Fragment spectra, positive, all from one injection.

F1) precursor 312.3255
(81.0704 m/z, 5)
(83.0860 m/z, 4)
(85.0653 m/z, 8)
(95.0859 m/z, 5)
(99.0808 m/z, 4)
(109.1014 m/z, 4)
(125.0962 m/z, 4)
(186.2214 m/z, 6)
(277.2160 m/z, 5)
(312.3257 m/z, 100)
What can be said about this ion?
Best ion formula, uncertain: C20H42NO+. tR 4.8 min.
Annotated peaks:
- m/z 81.0704 C6H9+
- m/z 83.0860 C6H11+
- m/z 85.0653 C5H9O+
- m/z 95.0859 C7H11+
- m/z 99.0808 C6H11O+
- m/z 109.1014 C8H13+
- m/z 125.0962 C8H13O+ (C12H29N lost)
- m/z 186.2214 C12H28N+ (C8H14O lost)
- m/z 312.3257 C20H42NO+ precursor

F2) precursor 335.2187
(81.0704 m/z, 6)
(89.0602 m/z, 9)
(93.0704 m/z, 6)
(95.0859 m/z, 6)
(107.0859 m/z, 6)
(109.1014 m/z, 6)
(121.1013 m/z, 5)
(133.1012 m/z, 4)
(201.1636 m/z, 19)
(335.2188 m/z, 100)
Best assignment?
Likely formula C18H32O4 ([M+Na]+, ion C18H32NaO4+). A better scan would help confirm this. tR 4.8 min.
Annotated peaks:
- m/z 81.0704 C6H9+
- m/z 93.0704 C7H9+
- m/z 95.0859 C7H11+
- m/z 107.0859 C8H11+
- m/z 109.1014 C8H13+
- m/z 121.1013 C9H13+
- m/z 201.1636 C15H21+ (C3H11NaO4 lost)
- m/z 335.2188 C18H32NaO4+ precursor

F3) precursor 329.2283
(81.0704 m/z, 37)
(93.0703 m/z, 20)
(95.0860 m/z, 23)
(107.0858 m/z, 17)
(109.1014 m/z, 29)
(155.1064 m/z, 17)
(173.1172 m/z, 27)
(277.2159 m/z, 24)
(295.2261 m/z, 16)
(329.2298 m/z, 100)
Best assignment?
Likely formula C16H34O5 ([M+Na]+, ion C16H34NaO5+). This ion alone may not settle the call. tR 4.8 min.
Annotated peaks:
- m/z 81.0704 C6H9+
- m/z 93.0703 C7H9+
- m/z 95.0860 C7H11+
- m/z 107.0858 C8H11+
- m/z 109.1014 C8H13+
- m/z 155.1064 C9H15O2+ (C7H19NaO3 lost)
- m/z 173.1172 C9H17O3+ (C7H17NaO2 lost)
- m/z 329.2298 C16H34NaO5+ precursor

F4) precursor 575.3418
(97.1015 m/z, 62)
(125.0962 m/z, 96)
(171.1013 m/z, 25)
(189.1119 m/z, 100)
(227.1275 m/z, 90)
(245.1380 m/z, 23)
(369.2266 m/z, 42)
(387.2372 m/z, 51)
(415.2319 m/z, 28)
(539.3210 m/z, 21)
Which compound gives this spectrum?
Best ion formula, uncertain: C29H51O11+. tR 4.8 min.
Annotated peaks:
- m/z 97.1015 C7H13+
- m/z 125.0962 C8H13O+
- m/z 171.1013 C9H15O3+
- m/z 189.1119 C9H17O4+
- m/z 227.1275 C12H19O4+
- m/z 245.1380 C12H21O5+
- m/z 369.2266 C20H33O6+
- m/z 387.2372 C20H35O7+ (C9H16O4 lost)
- m/z 415.2319 C21H35O8+ (C8H16O3 lost)
- m/z 539.3210 C29H47O9+ (2 H2O lost)

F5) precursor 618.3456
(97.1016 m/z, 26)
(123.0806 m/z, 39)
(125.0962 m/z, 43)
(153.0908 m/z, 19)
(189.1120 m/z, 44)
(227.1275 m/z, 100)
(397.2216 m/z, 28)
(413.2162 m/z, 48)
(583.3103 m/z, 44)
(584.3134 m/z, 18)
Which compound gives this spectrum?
Precursor loses H2O + NH3 to 583.3103. Fragments with one fitting formula: 125.0962 C8H13O+, 123.0806 C8H11O+, 97.1016 C7H13+. tR 4.8 min.

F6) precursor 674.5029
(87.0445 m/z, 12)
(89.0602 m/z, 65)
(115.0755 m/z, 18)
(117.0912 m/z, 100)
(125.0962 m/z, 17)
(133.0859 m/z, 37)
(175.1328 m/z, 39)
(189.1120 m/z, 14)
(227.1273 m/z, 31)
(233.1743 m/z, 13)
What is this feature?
[M+NH4]+ of C33H68O12; best candidate, uncertain: PPG (11), CC(O)COC(C)COC(C)COC(C)COC(C)COC(C)COC(C)COC(C)COC(C)COC(C)COC(C)CO. Class: Organooxygen compounds. tR 4.8 min.
Annotated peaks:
- m/z 87.0445 C4H7O2+
- m/z 89.0602 C4H9O2+
- m/z 115.0755 C6H11O2+
- m/z 117.0912 C6H13O2+
- m/z 125.0962 C8H13O+
- m/z 175.1328 C9H19O3+
- m/z 189.1120 C9H17O4+
- m/z 227.1273 C12H19O4+
- m/z 233.1743 C12H25O4+
Structure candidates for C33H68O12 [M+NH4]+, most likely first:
- PPG (11), CC(O)COC(C)COC(C)COC(C)COC(C)COC(C)COC(C)COC(C)COC(C)COC(C)COC(C)CO (0.50)
- other (0.50)

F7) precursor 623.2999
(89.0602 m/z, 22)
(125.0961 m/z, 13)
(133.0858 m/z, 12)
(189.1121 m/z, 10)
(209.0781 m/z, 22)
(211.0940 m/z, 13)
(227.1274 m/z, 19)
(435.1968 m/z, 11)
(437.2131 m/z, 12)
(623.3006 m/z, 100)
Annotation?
Likely formula C30H48O12 ([M+Na]+, ion C30H48NaO12+). This ion alone may not settle the call. tR 4.8 min.
Annotated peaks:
- m/z 89.0602 C4H9O2+
- m/z 125.0961 C8H13O+
- m/z 189.1121 C9H17O4+
- m/z 209.0781 C9H14NaO4+
- m/z 211.0940 C9H16NaO4+
- m/z 227.1274 C12H19O4+
- m/z 435.1968 C21H32NaO8+ (C9H16O4 lost)
- m/z 437.2131 C21H34NaO8+ (C9H14O4 lost)
- m/z 623.3006 C30H48NaO12+ precursor

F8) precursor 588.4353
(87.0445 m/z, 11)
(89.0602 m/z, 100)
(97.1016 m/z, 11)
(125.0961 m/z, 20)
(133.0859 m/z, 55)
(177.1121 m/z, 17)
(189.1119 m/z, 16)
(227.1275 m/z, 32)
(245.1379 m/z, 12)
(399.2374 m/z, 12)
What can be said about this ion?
Fragments with one fitting formula: 125.0961 C8H13O+, 97.1016 C7H13+, 89.0602 C4H9O2+, 87.0445 C4H7O2+. tR 4.8 min.

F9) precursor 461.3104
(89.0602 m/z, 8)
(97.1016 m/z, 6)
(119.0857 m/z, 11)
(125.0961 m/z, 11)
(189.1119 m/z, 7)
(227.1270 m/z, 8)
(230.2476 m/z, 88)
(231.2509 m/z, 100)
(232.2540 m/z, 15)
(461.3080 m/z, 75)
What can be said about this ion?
Best ion formula, uncertain: C22H46NaO8+. This ion alone may not settle the call. Much of the strong signal is not assigned to this ion. tR 4.8 min.

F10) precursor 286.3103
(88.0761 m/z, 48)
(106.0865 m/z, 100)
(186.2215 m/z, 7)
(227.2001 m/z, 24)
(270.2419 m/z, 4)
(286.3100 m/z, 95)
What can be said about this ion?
Best ion formula, uncertain: C18H40NO+. tR 4.8 min.

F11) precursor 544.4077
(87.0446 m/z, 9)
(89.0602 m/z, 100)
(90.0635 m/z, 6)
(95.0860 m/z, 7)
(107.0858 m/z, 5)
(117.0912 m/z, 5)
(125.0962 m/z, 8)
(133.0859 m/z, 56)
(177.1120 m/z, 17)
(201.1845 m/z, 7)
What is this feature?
Likely formula C26H54O10 ([M+NH4]+, ion C26H58NO10+). A better scan would help confirm this. tR 4.9 min.
Annotated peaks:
- m/z 87.0446 C4H7O2+
- m/z 89.0602 C4H9O2+
- m/z 95.0860 C7H11+
- m/z 107.0858 C8H11+
- m/z 117.0912 C6H13O2+
- m/z 125.0962 C8H13O+
- m/z 177.1120 C8H17O4+
- m/z 201.1845 C12H25O2+
Structure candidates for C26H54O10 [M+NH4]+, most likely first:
- CCCCCCCCOCCOCCOCCOCCOCCOCCOCCOCCOCCO (0.46)
- CCCCC(CC)COCCOCCOCCOCCOCCOCCOCCOCCOCCO (0.03)
- other (0.51)

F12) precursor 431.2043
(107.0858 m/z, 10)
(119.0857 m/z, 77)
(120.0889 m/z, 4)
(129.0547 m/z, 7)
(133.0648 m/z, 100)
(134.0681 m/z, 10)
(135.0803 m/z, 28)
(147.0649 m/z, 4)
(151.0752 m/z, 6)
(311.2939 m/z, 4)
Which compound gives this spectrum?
Best ion formula, uncertain: C24H31O7+. tR 4.9 min.
Annotated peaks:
- m/z 107.0858 C8H11+
- m/z 119.0857 C9H11+
- m/z 129.0547 C6H9O3+
- m/z 133.0648 C9H9O+
- m/z 135.0803 C9H11O+
- m/z 147.0649 C6H11O4+
- m/z 151.0752 C9H11O2+

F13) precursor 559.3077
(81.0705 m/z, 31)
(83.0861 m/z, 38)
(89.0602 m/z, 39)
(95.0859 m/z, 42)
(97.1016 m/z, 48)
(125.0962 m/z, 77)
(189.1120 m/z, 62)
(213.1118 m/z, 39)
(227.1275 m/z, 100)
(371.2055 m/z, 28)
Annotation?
Fragments with one fitting formula: 125.0962 C8H13O+, 97.1016 C7H13+, 95.0859 C7H11+, 89.0602 C4H9O2+, 83.0861 C6H11+, 81.0705 C6H9+. Tentative formulas, best first: C26H48NaO11+ 0.21. tR 4.9 min.

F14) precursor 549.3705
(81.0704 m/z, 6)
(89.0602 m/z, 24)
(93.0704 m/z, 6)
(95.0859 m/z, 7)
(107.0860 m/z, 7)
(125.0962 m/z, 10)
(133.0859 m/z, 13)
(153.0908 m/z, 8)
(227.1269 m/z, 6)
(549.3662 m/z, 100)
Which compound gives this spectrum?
Fragments with one fitting formula: 125.0962 C8H13O+, 107.0860 C8H11+, 95.0859 C7H11+, 93.0704 C7H9+, 89.0602 C4H9O2+, 81.0704 C6H9+. tR 4.9 min.

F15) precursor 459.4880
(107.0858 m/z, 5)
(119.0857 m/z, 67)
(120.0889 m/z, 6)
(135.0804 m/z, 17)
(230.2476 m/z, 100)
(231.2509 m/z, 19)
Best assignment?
Best ion formula, uncertain: C28H63N2O2+. tR 4.9 min.

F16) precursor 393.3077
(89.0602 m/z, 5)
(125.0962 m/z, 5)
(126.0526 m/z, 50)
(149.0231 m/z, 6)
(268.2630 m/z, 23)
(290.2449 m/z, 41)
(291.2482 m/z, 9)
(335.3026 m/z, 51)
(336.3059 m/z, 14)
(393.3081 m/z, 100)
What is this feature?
Tentatively Myristamidopropyl betaine, CCCCCCCCCCCCCC(=O)NCCC[N+](C)(C)CC(=O)[O-] or a related isomer (C21H42N2O3, [M+Na]+). Class: Carboxylic acids and derivatives. tR 4.9 min.
Annotated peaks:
- m/z 125.0962 C8H13O+
- m/z 126.0526 C4H9NNaO2+
- m/z 268.2630 C17H34NO+ (C4H8NNaO2 lost)
- m/z 290.2449 C17H33NNaO+ (C4H9NO2 lost)
- m/z 335.3026 C19H40N2NaO+ (C2H2O2 lost)
- m/z 393.3081 C21H42N2NaO3+ precursor
Structure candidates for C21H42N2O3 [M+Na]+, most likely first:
- Myristamidopropyl betaine, CCCCCCCCCCCCCC(=O)NCCC[N+](C)(C)CC(=O)[O-] (0.65)
- other (0.35)

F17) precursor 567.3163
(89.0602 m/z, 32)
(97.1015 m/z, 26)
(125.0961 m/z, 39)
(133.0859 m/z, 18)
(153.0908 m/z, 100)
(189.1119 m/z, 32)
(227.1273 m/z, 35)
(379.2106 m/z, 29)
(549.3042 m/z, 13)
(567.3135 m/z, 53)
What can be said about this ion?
Best ion formula, uncertain: C30H47O10+. This ion alone may not settle the call. tR 4.9 min.
Annotated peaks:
- m/z 89.0602 C4H9O2+
- m/z 97.1015 C7H13+
- m/z 125.0961 C8H13O+
- m/z 153.0908 C9H13O2+
- m/z 189.1119 C9H17O4+
- m/z 227.1273 C12H19O4+
- m/z 379.2106 C21H31O6+ (C9H16O4 lost)
- m/z 549.3042 C30H45O9+ (H2O lost)
- m/z 567.3135 C30H47O10+ precursor

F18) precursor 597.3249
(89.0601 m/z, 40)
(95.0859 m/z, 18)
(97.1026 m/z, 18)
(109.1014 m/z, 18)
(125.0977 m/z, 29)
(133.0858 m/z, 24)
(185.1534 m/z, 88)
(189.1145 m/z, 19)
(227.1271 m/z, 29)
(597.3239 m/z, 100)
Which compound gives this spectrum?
Likely formula C29H50O11 ([M+Na]+, ion C29H50NaO11+). A better scan would help confirm this. tR 4.9 min.
Annotated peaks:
- m/z 89.0601 C4H9O2+
- m/z 95.0859 C7H11+
- m/z 109.1014 C8H13+
- m/z 185.1534 C11H21O2+
- m/z 227.1271 C12H19O4+
- m/z 597.3239 C29H50NaO11+ precursor

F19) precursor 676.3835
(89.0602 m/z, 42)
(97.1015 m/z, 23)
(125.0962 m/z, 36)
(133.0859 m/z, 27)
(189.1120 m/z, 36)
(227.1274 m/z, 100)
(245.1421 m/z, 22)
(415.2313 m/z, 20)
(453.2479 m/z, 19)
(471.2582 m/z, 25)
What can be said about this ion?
Fragments with one fitting formula: 125.0962 C8H13O+, 97.1015 C7H13+, 89.0602 C4H9O2+. tR 4.9 min.

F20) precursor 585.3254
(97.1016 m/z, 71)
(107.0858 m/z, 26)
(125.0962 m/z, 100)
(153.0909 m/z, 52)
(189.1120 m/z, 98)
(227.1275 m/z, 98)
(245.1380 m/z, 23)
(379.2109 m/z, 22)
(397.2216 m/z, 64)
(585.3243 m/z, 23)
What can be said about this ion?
Best ion formula, uncertain: C30H49O11+. tR 4.9 min.
Annotated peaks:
- m/z 97.1016 C7H13+
- m/z 107.0858 C8H11+
- m/z 125.0962 C8H13O+
- m/z 153.0909 C9H13O2+
- m/z 189.1120 C9H17O4+
- m/z 227.1275 C12H19O4+
- m/z 245.1380 C12H21O5+
- m/z 379.2109 C21H31O6+
- m/z 397.2216 C21H33O7+ (C9H16O4 lost)
- m/z 585.3243 C30H49O11+ precursor

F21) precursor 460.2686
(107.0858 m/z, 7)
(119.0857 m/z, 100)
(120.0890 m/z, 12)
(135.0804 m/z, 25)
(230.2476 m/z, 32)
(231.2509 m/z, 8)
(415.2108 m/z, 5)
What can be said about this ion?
Tentative formulas, best first: C26H38NO6+ 0.61. Assuming C26H38NO6+: main product ions: 415.2108 C24H31O6+, 230.2476 C14H32NO+, 135.0804 C9H11O+, 119.0857 C9H11+, 107.0858 C8H11+. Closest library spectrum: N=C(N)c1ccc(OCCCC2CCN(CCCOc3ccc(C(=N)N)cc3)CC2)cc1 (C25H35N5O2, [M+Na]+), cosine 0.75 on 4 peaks; too weak to name it. tR 4.9 min.

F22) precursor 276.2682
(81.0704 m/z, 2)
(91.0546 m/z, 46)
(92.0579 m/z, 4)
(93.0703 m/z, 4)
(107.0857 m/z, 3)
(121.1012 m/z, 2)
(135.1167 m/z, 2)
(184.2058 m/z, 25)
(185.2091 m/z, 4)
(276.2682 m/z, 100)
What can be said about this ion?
Likely formula C19H34N ([M]+, ion C19H34N+). Class: Benzene and substituted derivatives. tR 4.9 min.
Annotated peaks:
- m/z 81.0704 C6H9+ (C13H25N lost)
- m/z 91.0546 C7H7+ (C12H27N lost)
- m/z 93.0703 C7H9+ (C12H25N lost)
- m/z 107.0857 C8H11+ (C11H23N lost)
- m/z 121.1012 C9H13+ (C10H21N lost)
- m/z 135.1167 C10H15+ (C9H19N lost)
- m/z 184.2058 C12H26N+ (C7H8 lost)
- m/z 276.2682 C19H34N+ precursor
Structure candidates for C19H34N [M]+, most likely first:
- Benzyl-dimethyl-decylammonium, CCCCCCCCCC[N+](C)(C)Cc1ccccc1 (0.29)
- other (0.71)

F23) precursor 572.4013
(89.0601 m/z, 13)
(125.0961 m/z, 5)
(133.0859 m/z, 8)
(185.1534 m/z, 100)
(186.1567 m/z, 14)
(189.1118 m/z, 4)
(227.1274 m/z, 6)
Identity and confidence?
Likely CCCCCCCCC(=O)OCCOCCOCCOCCOCCOCCOCCOCCOCCO (C27H54O11, [M+NH4]+). tR 4.9 min.
Annotated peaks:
- m/z 89.0601 C4H9O2+ (*CCOCCO)
- m/z 125.0961 C8H13O+
- m/z 185.1534 C11H21O2+ (*CCOC(=O)CCCCCCCC)
- m/z 189.1118 C9H17O4+
- m/z 227.1274 C12H19O4+
Structure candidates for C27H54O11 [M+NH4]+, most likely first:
- CCCCCCCCC(=O)OCCOCCOCCOCCOCCOCCOCCOCCOCCO (0.73)
- other (0.27)

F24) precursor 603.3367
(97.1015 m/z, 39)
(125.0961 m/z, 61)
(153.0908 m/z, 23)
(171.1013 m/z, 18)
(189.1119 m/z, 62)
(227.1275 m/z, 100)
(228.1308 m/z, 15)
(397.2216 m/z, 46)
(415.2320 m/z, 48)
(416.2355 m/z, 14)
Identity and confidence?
Best ion formula, uncertain: C30H51O12+. tR 4.9 min.
Annotated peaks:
- m/z 97.1015 C7H13+
- m/z 125.0961 C8H13O+
- m/z 153.0908 C9H13O2+
- m/z 171.1013 C9H15O3+
- m/z 189.1119 C9H17O4+
- m/z 227.1275 C12H19O4+
- m/z 397.2216 C21H33O7+
- m/z 415.2320 C21H35O8+ (C9H16O4 lost)

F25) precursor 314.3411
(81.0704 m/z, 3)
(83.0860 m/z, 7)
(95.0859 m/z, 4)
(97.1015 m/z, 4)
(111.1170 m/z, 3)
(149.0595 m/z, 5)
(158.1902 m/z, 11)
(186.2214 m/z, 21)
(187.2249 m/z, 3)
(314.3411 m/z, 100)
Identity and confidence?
Best ion formula, uncertain: C20H44NO+. tR 4.9 min.
Annotated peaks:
- m/z 81.0704 C6H9+
- m/z 83.0860 C6H11+
- m/z 95.0859 C7H11+
- m/z 97.1015 C7H13+
- m/z 111.1170 C8H15+
- m/z 158.1902 C10H24N+ (C10H20O lost)
- m/z 186.2214 C12H28N+ (C8H16O lost)
- m/z 314.3411 C20H44NO+ precursor

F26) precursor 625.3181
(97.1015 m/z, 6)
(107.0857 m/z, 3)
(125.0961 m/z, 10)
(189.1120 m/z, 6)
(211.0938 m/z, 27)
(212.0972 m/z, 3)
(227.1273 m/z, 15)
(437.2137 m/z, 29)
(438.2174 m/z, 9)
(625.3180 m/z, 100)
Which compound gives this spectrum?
Best ion formula, uncertain: C30H50NaO12+. tR 4.9 min.
Annotated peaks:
- m/z 97.1015 C7H13+
- m/z 107.0857 C8H11+
- m/z 125.0961 C8H13O+
- m/z 189.1120 C9H17O4+
- m/z 211.0938 C9H16NaO4+
- m/z 227.1273 C12H19O4+
- m/z 437.2137 C21H34NaO8+ (C9H16O4 lost)
- m/z 625.3180 C30H50NaO12+ precursor

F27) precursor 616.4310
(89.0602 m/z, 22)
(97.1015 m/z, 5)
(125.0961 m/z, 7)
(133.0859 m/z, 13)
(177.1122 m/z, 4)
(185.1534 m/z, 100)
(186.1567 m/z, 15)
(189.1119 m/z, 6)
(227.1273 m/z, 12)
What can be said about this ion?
Fragments with one fitting formula: 125.0961 C8H13O+, 89.0602 C4H9O2+. tR 4.9 min.

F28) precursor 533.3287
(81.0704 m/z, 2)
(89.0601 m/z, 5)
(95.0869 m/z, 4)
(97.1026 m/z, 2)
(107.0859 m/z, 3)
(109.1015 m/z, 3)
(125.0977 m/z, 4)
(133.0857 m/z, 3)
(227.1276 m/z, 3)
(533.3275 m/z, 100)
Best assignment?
Likely formula C25H50O10 ([M+Na]+, ion C25H50NaO10+). Class: Fatty Acyls. This ion alone may not settle the call. tR 4.9 min.
Annotated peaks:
- m/z 81.0704 C6H9+
- m/z 89.0601 C4H9O2+
- m/z 107.0859 C8H11+
- m/z 109.1015 C8H13+
- m/z 227.1276 C12H19O4+
- m/z 533.3275 C25H50NaO10+ precursor

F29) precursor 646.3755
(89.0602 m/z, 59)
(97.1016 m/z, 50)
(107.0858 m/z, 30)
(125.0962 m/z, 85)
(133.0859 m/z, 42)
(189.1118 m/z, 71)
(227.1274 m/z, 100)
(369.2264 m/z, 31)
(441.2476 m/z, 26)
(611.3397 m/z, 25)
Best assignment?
Precursor loses H2O + NH3 to 611.3397. Fragments with one fitting formula: 125.0962 C8H13O+, 107.0858 C8H11+, 97.1016 C7H13+, 89.0602 C4H9O2+. tR 4.9 min.

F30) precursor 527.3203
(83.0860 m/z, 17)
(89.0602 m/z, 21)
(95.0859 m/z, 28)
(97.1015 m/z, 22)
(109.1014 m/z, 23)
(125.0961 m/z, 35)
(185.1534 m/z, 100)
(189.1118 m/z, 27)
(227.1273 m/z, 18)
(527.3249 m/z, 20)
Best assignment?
Tentative formulas, best first: C28H47O9+ 0.89. Assuming C28H47O9+: fragments: 227.1273 C12H19O4+, 189.1118 C9H17O4+, 185.1534 C11H21O2+, 125.0961 C8H13O+, 109.1014 C8H13+, 97.1015 C7H13+, 95.0859 C7H11+, 89.0602 C4H9O2+, 83.0860 C6H11+. tR 4.9 min.

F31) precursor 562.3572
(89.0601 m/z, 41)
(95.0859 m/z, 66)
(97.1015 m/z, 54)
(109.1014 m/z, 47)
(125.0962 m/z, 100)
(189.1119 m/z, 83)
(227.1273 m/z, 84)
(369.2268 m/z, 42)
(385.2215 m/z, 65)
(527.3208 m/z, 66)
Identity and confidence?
Best ion formula, uncertain: C28H52NO10+. tR 5.0 min.
Annotated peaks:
- m/z 89.0601 C4H9O2+
- m/z 95.0859 C7H11+
- m/z 97.1015 C7H13+
- m/z 109.1014 C8H13+
- m/z 125.0962 C8H13O+
- m/z 189.1119 C9H17O4+
- m/z 227.1273 C12H19O4+
- m/z 369.2268 C20H33O6+ (C8H19NO4 lost)
- m/z 385.2215 C20H33O7+ (C8H19NO3 lost)
- m/z 527.3208 C28H47O9+ (H2O + NH3 lost)

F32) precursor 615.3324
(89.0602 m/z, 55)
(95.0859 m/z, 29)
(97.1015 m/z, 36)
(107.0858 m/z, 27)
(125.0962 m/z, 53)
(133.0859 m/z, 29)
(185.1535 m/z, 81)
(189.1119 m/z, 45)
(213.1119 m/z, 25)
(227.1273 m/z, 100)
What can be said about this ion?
Fragments with one fitting formula: 125.0962 C8H13O+, 107.0858 C8H11+, 97.1015 C7H13+, 95.0859 C7H11+, 89.0602 C4H9O2+. tR 5.0 min.

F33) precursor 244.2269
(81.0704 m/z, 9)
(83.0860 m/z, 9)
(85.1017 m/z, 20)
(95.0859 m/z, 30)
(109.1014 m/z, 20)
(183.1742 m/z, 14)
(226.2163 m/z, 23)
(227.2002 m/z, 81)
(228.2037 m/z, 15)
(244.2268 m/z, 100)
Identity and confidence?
Tentatively N-(3-hydroxypropyl)undecanamide, CCCCCCCCCCC(=O)NCCCO or a related isomer (C14H29NO2, [M+H]+). tR 5.0 min.
Annotated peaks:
- m/z 81.0704 C6H9+ (C8H21NO2 lost)
- m/z 83.0860 C6H11+ (C8H19NO2 lost)
- m/z 85.1017 C6H13+ (C8H17NO2 lost)
- m/z 95.0859 C7H11+ (C7H19NO2 lost)
- m/z 109.1014 C8H13+ (C6H17NO2 lost)
- m/z 183.1742 C12H23O+ (C2H7NO lost)
- m/z 226.2163 C14H28NO+ (H2O lost)
- m/z 227.2002 C14H27O2+ (NH3 lost)
- m/z 244.2268 C14H30NO2+ precursor
Structure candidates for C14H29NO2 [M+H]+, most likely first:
- N-lauroylethanolamine, CCCCCCCCCCCC(=O)NCCO (0.30)
- N-(3-hydroxypropyl)undecanamide, CCCCCCCCCCC(=O)NCCCO (0.11)
- 2-aminoethyl dodecanoate, CCCCCCCCCCCC(=O)OCCN (0.05)
- other (0.54)

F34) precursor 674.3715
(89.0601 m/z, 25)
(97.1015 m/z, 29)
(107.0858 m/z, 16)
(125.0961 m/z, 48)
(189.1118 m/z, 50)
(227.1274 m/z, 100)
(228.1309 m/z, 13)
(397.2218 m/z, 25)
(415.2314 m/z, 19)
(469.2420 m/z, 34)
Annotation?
Fragments with one fitting formula: 125.0961 C8H13O+, 107.0858 C8H11+, 97.1015 C7H13+, 89.0601 C4H9O2+. tR 5.0 min.

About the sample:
Source given for the study: environmental samples
Instrument: Q Exactive
Extract: 50% ethanol swab
Material: surface swab
Setting: roommates apartment
Title: MS Human Habitat Group 4
